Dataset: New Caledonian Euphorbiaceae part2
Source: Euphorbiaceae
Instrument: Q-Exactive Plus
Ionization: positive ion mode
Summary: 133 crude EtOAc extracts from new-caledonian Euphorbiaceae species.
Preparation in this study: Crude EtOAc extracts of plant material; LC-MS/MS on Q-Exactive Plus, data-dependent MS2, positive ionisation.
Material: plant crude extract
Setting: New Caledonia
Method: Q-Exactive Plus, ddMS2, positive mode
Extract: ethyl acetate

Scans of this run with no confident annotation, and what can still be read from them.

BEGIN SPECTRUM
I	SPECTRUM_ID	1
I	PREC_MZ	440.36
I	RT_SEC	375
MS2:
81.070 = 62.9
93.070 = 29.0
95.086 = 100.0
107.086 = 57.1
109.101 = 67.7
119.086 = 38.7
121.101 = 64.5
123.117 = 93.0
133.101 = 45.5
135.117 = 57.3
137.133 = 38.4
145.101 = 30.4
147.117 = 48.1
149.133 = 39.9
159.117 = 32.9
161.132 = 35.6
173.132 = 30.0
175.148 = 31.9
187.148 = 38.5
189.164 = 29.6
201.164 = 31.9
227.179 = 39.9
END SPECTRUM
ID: Fragments with one fitting formula: 173.132 C13H17+, 161.132 C12H17+, 159.117 C12H15+, 149.133 C11H17+, 147.117 C11H15+, 145.101 C11H13+, 137.133 C10H17+, 119.086 C9H11+, 109.101 C8H13+, 107.086 C8H11+, 95.086 C7H11+, 93.070 C7H9+, 81.070 C6H9+.

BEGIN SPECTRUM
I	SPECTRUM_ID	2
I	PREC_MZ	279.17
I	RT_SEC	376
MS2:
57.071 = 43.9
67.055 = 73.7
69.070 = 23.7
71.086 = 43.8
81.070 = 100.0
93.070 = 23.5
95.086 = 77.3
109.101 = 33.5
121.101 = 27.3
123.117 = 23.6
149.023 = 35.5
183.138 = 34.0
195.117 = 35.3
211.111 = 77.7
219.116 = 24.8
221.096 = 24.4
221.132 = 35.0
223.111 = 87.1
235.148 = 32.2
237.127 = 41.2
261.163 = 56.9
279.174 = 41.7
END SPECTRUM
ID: Fragments with one fitting formula: 109.101 C8H13+, 95.086 C7H11+, 93.070 C7H9+, 81.070 C6H9+, 71.086 C5H11+, 69.070 C5H9+, 67.055 C5H7+, 57.071 C4H9+.

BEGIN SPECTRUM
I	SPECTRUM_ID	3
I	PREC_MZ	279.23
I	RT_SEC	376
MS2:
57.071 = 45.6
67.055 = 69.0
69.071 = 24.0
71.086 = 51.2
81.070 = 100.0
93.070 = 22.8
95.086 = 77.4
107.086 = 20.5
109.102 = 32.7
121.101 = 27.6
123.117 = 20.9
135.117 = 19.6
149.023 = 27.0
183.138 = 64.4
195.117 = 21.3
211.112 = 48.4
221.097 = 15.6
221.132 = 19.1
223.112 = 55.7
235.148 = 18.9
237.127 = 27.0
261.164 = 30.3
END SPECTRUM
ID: Fragments with one fitting formula: 71.086 C5H11+, 69.071 C5H9+, 67.055 C5H7+, 57.071 C4H9+.

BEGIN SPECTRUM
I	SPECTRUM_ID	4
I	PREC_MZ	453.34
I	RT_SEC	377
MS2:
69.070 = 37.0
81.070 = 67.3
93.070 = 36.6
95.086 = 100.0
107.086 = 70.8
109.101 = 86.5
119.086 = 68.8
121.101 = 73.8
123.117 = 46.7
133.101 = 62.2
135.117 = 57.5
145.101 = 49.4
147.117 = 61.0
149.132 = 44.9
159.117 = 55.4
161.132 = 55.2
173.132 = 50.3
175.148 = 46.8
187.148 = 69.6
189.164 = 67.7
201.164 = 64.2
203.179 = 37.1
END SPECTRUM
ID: Fragments with one fitting formula: 173.132 C13H17+, 161.132 C12H17+, 159.117 C12H15+, 149.132 C11H17+, 147.117 C11H15+, 145.101 C11H13+, 119.086 C9H11+, 109.101 C8H13+, 107.086 C8H11+, 95.086 C7H11+, 93.070 C7H9+, 81.070 C6H9+, 69.070 C5H9+.

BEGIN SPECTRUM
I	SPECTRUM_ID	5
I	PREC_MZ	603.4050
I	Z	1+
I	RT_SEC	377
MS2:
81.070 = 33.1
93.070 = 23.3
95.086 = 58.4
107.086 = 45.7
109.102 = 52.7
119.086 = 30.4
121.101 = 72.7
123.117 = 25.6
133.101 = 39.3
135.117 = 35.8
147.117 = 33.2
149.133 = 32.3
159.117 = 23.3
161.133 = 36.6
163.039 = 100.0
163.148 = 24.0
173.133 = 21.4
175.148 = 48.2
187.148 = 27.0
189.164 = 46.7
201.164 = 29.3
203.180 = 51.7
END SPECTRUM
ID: Fragments with one fitting formula: 173.133 C13H17+, 163.148 C12H19+, 161.133 C12H17+, 159.117 C12H15+, 149.133 C11H17+, 147.117 C11H15+, 119.086 C9H11+, 109.102 C8H13+, 107.086 C8H11+, 95.086 C7H11+, 93.070 C7H9+, 81.070 C6H9+.

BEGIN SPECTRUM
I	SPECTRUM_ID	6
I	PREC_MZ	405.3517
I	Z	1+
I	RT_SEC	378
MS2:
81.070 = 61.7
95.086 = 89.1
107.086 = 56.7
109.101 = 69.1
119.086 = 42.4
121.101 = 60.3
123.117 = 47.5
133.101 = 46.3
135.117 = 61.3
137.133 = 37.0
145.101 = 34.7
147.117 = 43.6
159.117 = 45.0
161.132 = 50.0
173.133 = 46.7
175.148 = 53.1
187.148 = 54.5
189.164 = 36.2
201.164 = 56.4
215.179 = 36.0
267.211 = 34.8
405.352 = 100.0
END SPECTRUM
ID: Fragments with one fitting formula: 173.133 C13H17+, 161.132 C12H17+, 159.117 C12H15+, 147.117 C11H15+, 145.101 C11H13+, 137.133 C10H17+, 119.086 C9H11+, 109.101 C8H13+, 107.086 C8H11+, 95.086 C7H11+, 81.070 C6H9+.

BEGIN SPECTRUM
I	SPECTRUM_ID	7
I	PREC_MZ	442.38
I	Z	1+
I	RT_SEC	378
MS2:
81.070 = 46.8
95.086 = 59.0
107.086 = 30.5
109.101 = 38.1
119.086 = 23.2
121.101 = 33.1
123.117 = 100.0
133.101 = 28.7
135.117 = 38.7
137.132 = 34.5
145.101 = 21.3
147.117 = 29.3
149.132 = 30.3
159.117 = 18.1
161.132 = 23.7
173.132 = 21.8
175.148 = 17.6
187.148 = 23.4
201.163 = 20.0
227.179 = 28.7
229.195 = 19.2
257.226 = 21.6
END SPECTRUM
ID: Fragments with one fitting formula: 173.132 C13H17+, 161.132 C12H17+, 159.117 C12H15+, 149.132 C11H17+, 147.117 C11H15+, 145.101 C11H13+, 137.132 C10H17+, 119.086 C9H11+, 109.101 C8H13+, 107.086 C8H11+, 95.086 C7H11+, 81.070 C6H9+.

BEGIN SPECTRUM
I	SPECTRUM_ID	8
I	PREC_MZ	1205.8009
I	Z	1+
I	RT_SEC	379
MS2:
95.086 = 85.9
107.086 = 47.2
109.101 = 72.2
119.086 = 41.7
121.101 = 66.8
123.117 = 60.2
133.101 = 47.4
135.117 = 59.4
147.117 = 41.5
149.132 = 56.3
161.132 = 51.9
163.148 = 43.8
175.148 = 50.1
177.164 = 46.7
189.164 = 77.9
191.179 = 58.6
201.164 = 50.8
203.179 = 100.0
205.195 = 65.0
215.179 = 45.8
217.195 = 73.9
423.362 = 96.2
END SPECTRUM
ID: Fragments with one fitting formula: 163.148 C12H19+, 161.132 C12H17+, 149.132 C11H17+, 147.117 C11H15+, 119.086 C9H11+, 109.101 C8H13+, 107.086 C8H11+, 95.086 C7H11+.

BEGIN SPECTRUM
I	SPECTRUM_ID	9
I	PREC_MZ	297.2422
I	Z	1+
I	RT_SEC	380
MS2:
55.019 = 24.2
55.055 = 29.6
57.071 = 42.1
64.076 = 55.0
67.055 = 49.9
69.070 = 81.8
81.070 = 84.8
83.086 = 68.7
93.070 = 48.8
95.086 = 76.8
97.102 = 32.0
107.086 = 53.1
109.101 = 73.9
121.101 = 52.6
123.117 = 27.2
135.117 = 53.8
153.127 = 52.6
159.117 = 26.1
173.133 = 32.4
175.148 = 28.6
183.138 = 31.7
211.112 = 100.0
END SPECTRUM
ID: Fragments with one fitting formula: 109.101 C8H13+, 107.086 C8H11+, 97.102 C7H13+, 95.086 C7H11+, 93.070 C7H9+, 83.086 C6H11+, 81.070 C6H9+, 69.070 C5H9+, 67.055 C5H7+, 57.071 C4H9+, 55.055 C4H7+, 55.019 C3H3O+.

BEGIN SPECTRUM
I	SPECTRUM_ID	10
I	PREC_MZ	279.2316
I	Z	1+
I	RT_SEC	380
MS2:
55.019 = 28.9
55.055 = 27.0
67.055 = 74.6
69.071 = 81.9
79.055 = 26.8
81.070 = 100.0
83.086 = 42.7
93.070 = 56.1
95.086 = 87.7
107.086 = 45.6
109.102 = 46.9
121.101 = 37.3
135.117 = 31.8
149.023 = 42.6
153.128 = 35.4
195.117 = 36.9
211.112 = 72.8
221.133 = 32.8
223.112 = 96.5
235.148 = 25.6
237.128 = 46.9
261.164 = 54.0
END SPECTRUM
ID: Fragments with one fitting formula: 153.128 C10H17O+, 109.102 C8H13+, 107.086 C8H11+, 95.086 C7H11+, 93.070 C7H9+, 83.086 C6H11+, 81.070 C6H9+, 79.055 C6H7+, 69.071 C5H9+, 67.055 C5H7+, 55.055 C4H7+, 55.019 C3H3O+.

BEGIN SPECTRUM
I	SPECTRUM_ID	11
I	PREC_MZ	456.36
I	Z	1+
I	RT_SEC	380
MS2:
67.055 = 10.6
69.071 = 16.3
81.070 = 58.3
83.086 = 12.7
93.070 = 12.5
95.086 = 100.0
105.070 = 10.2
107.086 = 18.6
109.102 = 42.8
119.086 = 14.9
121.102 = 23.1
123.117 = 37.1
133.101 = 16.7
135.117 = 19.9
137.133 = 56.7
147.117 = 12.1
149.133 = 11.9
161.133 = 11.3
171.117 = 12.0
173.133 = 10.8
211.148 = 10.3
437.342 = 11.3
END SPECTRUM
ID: Fragments with one fitting formula: 173.133 C13H17+, 171.117 C13H15+, 161.133 C12H17+, 149.133 C11H17+, 147.117 C11H15+, 137.133 C10H17+, 119.086 C9H11+, 109.102 C8H13+, 107.086 C8H11+, 105.070 C8H9+, 95.086 C7H11+, 93.070 C7H9+, 83.086 C6H11+, 81.070 C6H9+, 69.071 C5H9+, 67.055 C5H7+.

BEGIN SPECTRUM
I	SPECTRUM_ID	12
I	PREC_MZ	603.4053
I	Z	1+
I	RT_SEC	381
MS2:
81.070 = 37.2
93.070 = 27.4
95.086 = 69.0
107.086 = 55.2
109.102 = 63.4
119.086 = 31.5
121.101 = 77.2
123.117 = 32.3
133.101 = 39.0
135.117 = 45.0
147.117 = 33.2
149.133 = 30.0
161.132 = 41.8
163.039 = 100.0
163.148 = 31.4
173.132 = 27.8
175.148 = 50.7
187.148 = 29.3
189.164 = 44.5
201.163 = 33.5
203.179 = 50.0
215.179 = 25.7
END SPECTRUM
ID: Fragments with one fitting formula: 173.132 C13H17+, 163.148 C12H19+, 161.132 C12H17+, 149.133 C11H17+, 147.117 C11H15+, 119.086 C9H11+, 109.102 C8H13+, 107.086 C8H11+, 95.086 C7H11+, 93.070 C7H9+, 81.070 C6H9+.

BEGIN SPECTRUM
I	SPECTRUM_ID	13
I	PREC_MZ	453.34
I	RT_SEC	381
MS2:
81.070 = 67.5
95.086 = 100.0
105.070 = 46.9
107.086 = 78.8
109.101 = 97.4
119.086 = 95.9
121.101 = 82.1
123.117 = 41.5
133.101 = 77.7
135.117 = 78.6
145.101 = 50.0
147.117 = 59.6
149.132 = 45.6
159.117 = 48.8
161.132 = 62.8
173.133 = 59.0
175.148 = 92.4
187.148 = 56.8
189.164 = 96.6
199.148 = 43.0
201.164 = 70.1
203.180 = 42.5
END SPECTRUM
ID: Fragments with one fitting formula: 173.133 C13H17+, 161.132 C12H17+, 159.117 C12H15+, 149.132 C11H17+, 147.117 C11H15+, 145.101 C11H13+, 119.086 C9H11+, 109.101 C8H13+, 107.086 C8H11+, 105.070 C8H9+, 95.086 C7H11+, 81.070 C6H9+.

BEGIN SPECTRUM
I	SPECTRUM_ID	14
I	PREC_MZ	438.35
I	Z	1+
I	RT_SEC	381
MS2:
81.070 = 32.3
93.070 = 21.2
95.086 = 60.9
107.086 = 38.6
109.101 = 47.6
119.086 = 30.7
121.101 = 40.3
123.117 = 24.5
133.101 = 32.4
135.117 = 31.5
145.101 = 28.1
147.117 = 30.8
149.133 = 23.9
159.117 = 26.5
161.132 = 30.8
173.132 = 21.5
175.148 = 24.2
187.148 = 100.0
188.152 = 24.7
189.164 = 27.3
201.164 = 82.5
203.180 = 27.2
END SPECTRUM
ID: Fragments with one fitting formula: 173.132 C13H17+, 161.132 C12H17+, 159.117 C12H15+, 149.133 C11H17+, 147.117 C11H15+, 145.101 C11H13+, 119.086 C9H11+, 109.101 C8H13+, 107.086 C8H11+, 95.086 C7H11+, 93.070 C7H9+, 81.070 C6H9+.

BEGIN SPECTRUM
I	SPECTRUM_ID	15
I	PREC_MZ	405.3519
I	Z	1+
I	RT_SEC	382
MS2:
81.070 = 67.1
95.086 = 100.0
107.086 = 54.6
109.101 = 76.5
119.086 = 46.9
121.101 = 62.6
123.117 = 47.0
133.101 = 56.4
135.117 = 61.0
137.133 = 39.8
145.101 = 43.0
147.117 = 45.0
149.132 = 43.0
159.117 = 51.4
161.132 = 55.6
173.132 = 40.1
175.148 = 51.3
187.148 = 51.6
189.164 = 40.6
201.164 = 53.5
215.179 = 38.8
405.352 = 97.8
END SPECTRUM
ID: Fragments with one fitting formula: 173.132 C13H17+, 161.132 C12H17+, 159.117 C12H15+, 149.132 C11H17+, 147.117 C11H15+, 145.101 C11H13+, 137.133 C10H17+, 119.086 C9H11+, 109.101 C8H13+, 107.086 C8H11+, 95.086 C7H11+, 81.070 C6H9+.

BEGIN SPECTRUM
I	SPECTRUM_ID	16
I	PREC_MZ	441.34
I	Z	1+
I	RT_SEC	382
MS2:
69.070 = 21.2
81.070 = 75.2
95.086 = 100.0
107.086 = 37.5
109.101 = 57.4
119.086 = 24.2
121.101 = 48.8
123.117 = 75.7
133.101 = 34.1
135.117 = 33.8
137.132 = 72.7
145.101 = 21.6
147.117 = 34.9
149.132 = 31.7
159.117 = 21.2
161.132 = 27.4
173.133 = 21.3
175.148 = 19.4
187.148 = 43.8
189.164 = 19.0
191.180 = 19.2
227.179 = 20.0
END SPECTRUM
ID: Fragments with one fitting formula: 173.133 C13H17+, 161.132 C12H17+, 159.117 C12H15+, 149.132 C11H17+, 147.117 C11H15+, 145.101 C11H13+, 137.132 C10H17+, 119.086 C9H11+, 109.101 C8H13+, 107.086 C8H11+, 95.086 C7H11+, 81.070 C6H9+, 69.070 C5H9+.

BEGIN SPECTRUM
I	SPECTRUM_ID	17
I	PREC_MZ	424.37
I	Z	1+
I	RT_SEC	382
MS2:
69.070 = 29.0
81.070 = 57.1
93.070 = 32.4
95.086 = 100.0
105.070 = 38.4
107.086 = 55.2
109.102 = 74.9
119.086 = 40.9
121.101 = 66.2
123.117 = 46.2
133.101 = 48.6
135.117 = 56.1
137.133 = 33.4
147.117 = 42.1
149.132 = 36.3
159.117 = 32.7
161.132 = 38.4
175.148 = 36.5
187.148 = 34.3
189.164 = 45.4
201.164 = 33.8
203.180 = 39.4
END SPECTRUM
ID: Fragments with one fitting formula: 161.132 C12H17+, 159.117 C12H15+, 149.132 C11H17+, 147.117 C11H15+, 137.133 C10H17+, 119.086 C9H11+, 109.102 C8H13+, 107.086 C8H11+, 105.070 C8H9+, 95.086 C7H11+, 93.070 C7H9+, 81.070 C6H9+, 69.070 C5H9+.

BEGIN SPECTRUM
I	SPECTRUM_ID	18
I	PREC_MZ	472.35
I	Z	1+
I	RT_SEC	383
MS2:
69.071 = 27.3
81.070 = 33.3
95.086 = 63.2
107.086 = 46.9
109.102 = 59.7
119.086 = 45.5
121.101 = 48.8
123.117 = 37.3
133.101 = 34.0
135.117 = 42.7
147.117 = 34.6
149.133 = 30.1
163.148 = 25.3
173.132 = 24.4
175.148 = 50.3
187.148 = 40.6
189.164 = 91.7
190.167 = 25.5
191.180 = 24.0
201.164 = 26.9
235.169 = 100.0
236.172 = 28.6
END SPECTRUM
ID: C30H47O4+; most likely C30H46O4 as [M+H]+. No structure assigned. The selected precursor is its M+1 isotope peak.

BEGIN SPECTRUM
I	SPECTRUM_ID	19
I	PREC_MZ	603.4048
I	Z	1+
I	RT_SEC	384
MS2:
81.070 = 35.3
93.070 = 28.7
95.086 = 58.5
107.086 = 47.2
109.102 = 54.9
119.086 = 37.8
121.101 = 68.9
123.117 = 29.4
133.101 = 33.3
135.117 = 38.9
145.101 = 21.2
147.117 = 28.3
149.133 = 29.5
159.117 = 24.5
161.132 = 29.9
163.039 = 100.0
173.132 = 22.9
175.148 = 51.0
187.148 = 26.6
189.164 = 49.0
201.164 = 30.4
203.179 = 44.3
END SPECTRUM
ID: Fragments with one fitting formula: 173.132 C13H17+, 161.132 C12H17+, 159.117 C12H15+, 149.133 C11H17+, 147.117 C11H15+, 145.101 C11H13+, 119.086 C9H11+, 109.102 C8H13+, 107.086 C8H11+, 95.086 C7H11+, 93.070 C7H9+, 81.070 C6H9+.

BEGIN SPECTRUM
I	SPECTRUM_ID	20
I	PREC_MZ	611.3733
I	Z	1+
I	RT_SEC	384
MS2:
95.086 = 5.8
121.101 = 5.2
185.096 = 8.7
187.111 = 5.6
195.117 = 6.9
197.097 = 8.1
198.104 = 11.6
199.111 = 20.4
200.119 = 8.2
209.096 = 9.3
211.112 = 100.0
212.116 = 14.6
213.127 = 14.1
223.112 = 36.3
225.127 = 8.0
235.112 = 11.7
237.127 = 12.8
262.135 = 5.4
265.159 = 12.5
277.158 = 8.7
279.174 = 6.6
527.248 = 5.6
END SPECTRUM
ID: Fragments with one fitting formula: 95.086 C7H11+.

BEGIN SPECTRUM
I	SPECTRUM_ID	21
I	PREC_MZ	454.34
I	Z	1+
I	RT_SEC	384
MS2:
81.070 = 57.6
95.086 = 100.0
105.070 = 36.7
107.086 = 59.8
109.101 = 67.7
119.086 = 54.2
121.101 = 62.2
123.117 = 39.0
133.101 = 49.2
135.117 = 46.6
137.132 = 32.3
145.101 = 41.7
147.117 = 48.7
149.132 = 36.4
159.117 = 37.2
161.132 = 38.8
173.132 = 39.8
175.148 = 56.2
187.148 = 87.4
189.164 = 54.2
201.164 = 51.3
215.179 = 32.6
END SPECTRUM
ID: Ion formula probably C30H45O3+. The selected precursor is its M+1 isotope peak.

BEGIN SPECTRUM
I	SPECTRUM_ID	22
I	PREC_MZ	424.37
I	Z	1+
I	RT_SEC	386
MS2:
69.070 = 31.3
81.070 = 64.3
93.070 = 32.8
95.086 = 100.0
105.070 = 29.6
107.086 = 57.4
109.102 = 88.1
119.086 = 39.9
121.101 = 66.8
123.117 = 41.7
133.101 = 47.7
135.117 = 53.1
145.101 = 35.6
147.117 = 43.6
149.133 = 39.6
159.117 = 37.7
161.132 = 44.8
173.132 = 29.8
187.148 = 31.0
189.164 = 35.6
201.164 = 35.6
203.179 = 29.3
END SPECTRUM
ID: Fragments with one fitting formula: 173.132 C13H17+, 161.132 C12H17+, 159.117 C12H15+, 149.133 C11H17+, 147.117 C11H15+, 145.101 C11H13+, 119.086 C9H11+, 109.102 C8H13+, 107.086 C8H11+, 105.070 C8H9+, 95.086 C7H11+, 93.070 C7H9+, 81.070 C6H9+, 69.070 C5H9+.
